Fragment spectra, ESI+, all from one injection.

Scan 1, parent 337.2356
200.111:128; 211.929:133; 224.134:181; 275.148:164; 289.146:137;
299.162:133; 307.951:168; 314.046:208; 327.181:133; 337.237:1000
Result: Tentative composition C20H33O4+. A better scan would help confirm this. Retention time: 5.2 min.

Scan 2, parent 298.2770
81.073:123; 83.069:75; 105.070:67 = C8H9+; 107.086:67 = C8H11+; 165.124:64;
250.939:89; 262.247:102; 279.222:108; 280.267:1000 = C18H34NO+; 281.268:231
Result: Likely formula C18H35NO2 ([M+H]+, ion C18H36NO2+). Confidence 0.74. Retention time: 5.2 min.

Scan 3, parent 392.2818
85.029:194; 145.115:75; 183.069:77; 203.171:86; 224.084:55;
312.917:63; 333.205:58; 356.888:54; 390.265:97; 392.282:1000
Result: Tentative composition C23H38NO4+. Retention time: 5.2 min.

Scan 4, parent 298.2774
183.133:69; 234.114:69; 250.262:178; 256.101:81; 256.142:86;
262.255:127 = C18H32N+; 280.264:1000 = C18H34NO+; 281.261:89; 282.286:254; 293.011:71
Result: Tentative composition C18H36NO2+. Confidence 0.77. Retention time: 5.2 min.
Candidates for C18H35NO2 [M+H]+, with the chance of each: Cassine, CC(=O)CCCCCCCCCCC1CCC(O)C(C)N1 (0.14) | 13-hexyl-5-hydroxy-azacyclotridecan-2-one, CCCCCCC1CCCCCCCC(O)CCC(=O)N1 (0.03) | something else (0.83)

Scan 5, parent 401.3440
127.114:285 = C8H15O+; 149.133:67 = C11H17+; 189.163:73 = C14H21+; 201.168:62; 203.182:65 = C15H23+;
365.319:198 = C27H41+; 366.323:86; 383.333:1000 = C27H43O+; 384.337:221; 401.346:135 = C27H45O2+ (precursor)
Result: [M+H]+ of C27H44O2; a weak lead is 24-oxocholesterol (LMST01010133), CC(C)C(=O)CCC(C)C1CCC2C3CC=C4CC(O)CCC4(C)C3CCC12C or something close to it. Likely class: Steroids and steroid derivatives. Confidence 0.58. Retention time: 5.3 min.
Candidates for C27H44O2 [M+H]+, with the chance of each: 24-oxocholesterol (LMST01010133), CC(C)C(=O)CCC(C)C1CCC2C3CC=C4CC(O)CCC4(C)C3CCC12C (0.27) | something else (0.73)

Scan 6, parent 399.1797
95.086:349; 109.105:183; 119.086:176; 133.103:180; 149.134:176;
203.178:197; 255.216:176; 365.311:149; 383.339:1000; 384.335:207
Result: Small ions: 149.134 C11H17+, 133.103 C10H13+. Retention time: 5.3 min.

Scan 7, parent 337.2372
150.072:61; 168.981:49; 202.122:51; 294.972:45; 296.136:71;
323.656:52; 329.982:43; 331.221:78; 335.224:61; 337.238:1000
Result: Tentative composition C20H33O4+. A better scan would help confirm this. Retention time: 5.4 min.

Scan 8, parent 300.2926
79.056:79 = C6H7+; 88.079:87; 177.025:66; 235.252:115; 236.996:68;
252.271:163 = C17H34N+; 264.277:79; 282.280:1000 = C18H36NO+; 283.244:81; 283.281:149
Result: Likely formula C18H37NO2 ([M+H]+, ion C18H38NO2+). Confidence 0.90. Retention time: 5.4 min.

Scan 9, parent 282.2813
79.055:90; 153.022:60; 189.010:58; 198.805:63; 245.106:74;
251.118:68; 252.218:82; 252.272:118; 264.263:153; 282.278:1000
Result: Composition C18H36NO+; not identified further. A better scan would help confirm this. Retention time: 5.4 min.

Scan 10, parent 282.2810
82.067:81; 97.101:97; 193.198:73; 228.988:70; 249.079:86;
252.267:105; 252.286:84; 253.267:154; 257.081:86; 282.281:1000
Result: Composition C18H36NO+; not identified further. A better scan would help confirm this. Retention time: 5.4 min.

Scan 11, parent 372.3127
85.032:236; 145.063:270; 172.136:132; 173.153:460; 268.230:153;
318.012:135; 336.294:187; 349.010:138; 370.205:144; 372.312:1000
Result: Composition C21H42NO4+; not identified further. A better scan would help confirm this. Retention time: 5.5 min.

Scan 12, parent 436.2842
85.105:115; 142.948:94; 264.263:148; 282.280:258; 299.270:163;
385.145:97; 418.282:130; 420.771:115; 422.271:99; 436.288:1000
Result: Tentative composition C21H43NO6P+. A better scan would help confirm this. Retention time: 5.7 min.

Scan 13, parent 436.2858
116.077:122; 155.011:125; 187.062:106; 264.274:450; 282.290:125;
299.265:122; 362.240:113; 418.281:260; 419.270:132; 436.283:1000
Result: Tentative composition C21H43NO6P+. A better scan would help confirm this. Retention time: 5.7 min.

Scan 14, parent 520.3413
83.086:68 = C6H11+; 86.097:83 = C5H12N+; 184.078:1000 = C12H10NO+; 213.156:68; 285.249:71;
311.222:73 = C18H31O4+; 417.405:90; 514.188:81; 517.384:95; 520.339:345 = C26H51NO7P+ (precursor)
Result: A weak lead: LPC 18:2, C26H50NO7P, [M+H]+. Confidence 0.64. Retention time: 5.7 min.

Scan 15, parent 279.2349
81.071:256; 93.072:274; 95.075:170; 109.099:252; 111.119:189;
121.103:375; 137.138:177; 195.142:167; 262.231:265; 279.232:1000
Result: Small ions: 121.103 C9H13+, 111.119 C8H15+, 93.072 C7H9+. Retention time: 5.8 min.

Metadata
Species: Homo sapiens
Acquired on: impact
Study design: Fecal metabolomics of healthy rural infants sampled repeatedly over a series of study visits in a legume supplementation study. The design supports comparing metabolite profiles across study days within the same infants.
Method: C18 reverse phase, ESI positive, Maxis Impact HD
Material: feces
Time: day 2
Clinical group: healthy
Extract: ethanol-water (9:1)
Data set: Malawi Legume Study
